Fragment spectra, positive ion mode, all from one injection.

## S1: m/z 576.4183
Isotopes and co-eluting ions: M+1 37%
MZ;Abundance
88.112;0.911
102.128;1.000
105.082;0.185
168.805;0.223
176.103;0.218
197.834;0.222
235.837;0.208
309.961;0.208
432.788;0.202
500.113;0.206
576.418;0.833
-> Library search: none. Formula: undetermined. Retention 11.1 min. CE 21.

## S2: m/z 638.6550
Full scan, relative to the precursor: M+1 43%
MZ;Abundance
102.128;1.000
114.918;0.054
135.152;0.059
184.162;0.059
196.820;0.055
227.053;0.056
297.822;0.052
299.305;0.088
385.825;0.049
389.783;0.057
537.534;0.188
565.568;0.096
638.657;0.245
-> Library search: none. Formula candidates: C40H84N3O2+, score 0.37. Retention 11.2 min. CE 21.

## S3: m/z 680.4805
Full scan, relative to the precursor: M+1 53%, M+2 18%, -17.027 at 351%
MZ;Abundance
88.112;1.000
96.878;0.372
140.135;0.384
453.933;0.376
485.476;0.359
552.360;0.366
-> The ion is C42H67NO4P+. Another ion of the same compound would help confirm this. Retention 11.1 min. CE 21.

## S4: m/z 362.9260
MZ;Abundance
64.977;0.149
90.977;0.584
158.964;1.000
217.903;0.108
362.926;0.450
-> Likely salt cluster ion: C5HO6F6Na4+. Confidence 0.96. Retention 11.2 min. CE 21.

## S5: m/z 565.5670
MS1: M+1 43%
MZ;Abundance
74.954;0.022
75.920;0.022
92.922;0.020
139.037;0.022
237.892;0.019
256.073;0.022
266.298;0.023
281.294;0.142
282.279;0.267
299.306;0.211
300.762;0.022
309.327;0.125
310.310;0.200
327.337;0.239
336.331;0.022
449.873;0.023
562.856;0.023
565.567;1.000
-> Likely N-[2-(hexadecanoylamino)ethyl]octadecanamide, CCCCCCCCCCCCCCCCCC(=O)NCCNC(=O)CCCCCCCCCCCCCCC or a close isomer (C36H72N2O2, [M+H]+). Confidence 0.71. Retention 11.1 min. CE 21.
Possible structures for C36H72N2O2 [M+H]+ (probability): N-[2-(hexadecanoylamino)ethyl]octadecanamide, CCCCCCCCCCCCCCCCCC(=O)NCCNC(=O)CCCCCCCCCCCCCCC: 71%; something else: 29%
Assigned peaks: 281.294: C18H37N2+; 282.279: C18H36NO+; 299.306: C18H39N2O+; 309.327: C20H41N2+; 310.310: C20H40NO+; 327.337: C20H43N2O+; 565.567: C36H73N2O2+ (precursor)

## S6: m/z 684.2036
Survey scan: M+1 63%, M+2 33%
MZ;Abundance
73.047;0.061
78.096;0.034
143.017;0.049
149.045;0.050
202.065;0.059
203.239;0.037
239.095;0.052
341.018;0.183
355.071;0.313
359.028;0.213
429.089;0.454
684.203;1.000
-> Reads as siloxane background ion. Confidence 0.95. Retention 11.2 min. CE 21.

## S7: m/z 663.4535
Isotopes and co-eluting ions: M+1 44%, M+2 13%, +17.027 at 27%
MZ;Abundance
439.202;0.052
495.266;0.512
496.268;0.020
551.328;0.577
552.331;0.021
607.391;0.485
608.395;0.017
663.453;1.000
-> Likely Tris(2,4-di-tert-butylphenyl)phosphate, CC(C)(C)c1ccc(OP(=O)(Oc2ccc(C(C)(C)C)cc2C(C)(C)C)Oc2ccc(C(C)(C)C)cc2C(C)(C)C)c(C(C)(C)C)c1 (C42H63O4P, [M+H]+). Confidence 0.81. Retention 11.2 min. CE 21.
Possible structures for C42H63O4P [M+H]+ (probability): Tris(2,4-di-tert-butylphenyl)phosphate, CC(C)(C)c1ccc(OP(=O)(Oc2ccc(C(C)(C)C)cc2C(C)(C)C)Oc2ccc(C(C)(C)C)cc2C(C)(C)C)c(C(C)(C)C)c1: 81%; something else: 19%
Assigned peaks: 439.202: C26H32O4P+; 495.266: C30H40O4P+; 551.328: C34H48O4P+; 607.391: C38H56O4P+ loss of C4H8; 663.453: C42H64O4P+ (precursor)

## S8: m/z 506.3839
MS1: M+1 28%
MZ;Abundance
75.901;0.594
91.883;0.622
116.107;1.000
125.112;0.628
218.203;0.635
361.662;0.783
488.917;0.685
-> Best ion formula, uncertain: C30H52NO5+. Some main peaks are unassigned, so the spectrum may be mixed. Retention 11.2 min. CE 21.

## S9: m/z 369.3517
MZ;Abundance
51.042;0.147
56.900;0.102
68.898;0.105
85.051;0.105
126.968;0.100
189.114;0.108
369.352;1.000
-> The ion is C27H45+. A better scan would help confirm this. Retention 11.1 min. CE 21.

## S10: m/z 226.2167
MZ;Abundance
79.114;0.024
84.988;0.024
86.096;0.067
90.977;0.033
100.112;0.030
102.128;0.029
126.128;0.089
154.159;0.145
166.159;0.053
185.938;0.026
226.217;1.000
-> Best ion formula, uncertain: C14H28NO+. Confidence 0.84. The spectrum may be mixed. Retention 11.1 min. CE 21.
Assigned peaks: 86.096: C5H12N+; 100.112: C6H14N+; 102.128: C6H16N+; 126.128: C8H16N+; 154.159: C10H20N+ loss of C4H8O; 166.159: C11H20N+ loss of C3H8O; 226.217: C14H28NO+ (precursor)

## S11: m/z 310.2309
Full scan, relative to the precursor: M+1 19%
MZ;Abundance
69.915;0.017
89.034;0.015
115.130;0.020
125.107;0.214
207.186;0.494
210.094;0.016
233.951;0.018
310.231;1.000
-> Best ion formula, uncertain: C17H32N3S+. A better scan would help confirm this. Confidence 0.70. Retention 11.2 min. CE 21.
Possible structures for C17H31N3S [M+H]+ (probability): N,N'-dicyclohexylthiomorpholine-4-carboximidamide, C1CCC(N=C(NC2CCCCC2)N2CCSCC2)CC1: 18%; something else: 82%
Assigned peaks: 125.107: C7H13N2+; 207.186: C13H23N2+; 310.231: C17H32N3S+ (precursor)

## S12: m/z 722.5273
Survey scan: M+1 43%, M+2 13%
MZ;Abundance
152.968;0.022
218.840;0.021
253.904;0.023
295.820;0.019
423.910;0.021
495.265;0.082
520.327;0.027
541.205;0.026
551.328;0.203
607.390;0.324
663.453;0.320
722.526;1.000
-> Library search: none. Formula candidates: C45H73NO4P+, score 0.36. Precursor loses C3H9N to 663.453. Retention 11.2 min. CE 21.

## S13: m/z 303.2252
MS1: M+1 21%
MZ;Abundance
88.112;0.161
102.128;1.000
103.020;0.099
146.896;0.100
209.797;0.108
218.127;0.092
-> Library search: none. Formula: undetermined. Retention 11.2 min. CE 21.

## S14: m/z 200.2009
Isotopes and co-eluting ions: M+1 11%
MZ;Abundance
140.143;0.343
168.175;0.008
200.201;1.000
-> Likely formula C12H25NO ([M+H]+, ion C12H26NO+). Confidence 0.76. Retention 11.1 min. CE 21.
Assigned peaks: 140.143: C9H18N+ loss of C3H8O; 200.201: C12H26NO+ (precursor)

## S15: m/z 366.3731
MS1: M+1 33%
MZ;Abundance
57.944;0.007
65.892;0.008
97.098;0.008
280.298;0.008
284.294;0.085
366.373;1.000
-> Best ion formula, uncertain: C24H48NO+. Confidence 0.89. Retention 11.2 min. CE 21.
Possible structures for C24H47NO [M+H]+ (probability): N-cyclohexyloctadecanamide, CCCCCCCCCCCCCCCCCC(=O)NC1CCCCC1: 14%; something else: 86%
Assigned peaks: 284.294: C18H38NO+ loss of C6H10; 366.373: C24H48NO+ (precursor)

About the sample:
Species: Homo sapiens; human cytomegalovirus
Instrument: Thermo Orbitrap Exploris 240
Sample metadata: treatment: HCMV infection with vehicle (water); method: positive mode, reversed phase C18; time: 72 hours post infection; strain: primary human foreskin fibroblasts (HFF); material: cultured primary fibroblast cells; chromatography: Reversed phase; Phenomenex Kinetex C18 (100 x 2.1mm,2.6um)
Title: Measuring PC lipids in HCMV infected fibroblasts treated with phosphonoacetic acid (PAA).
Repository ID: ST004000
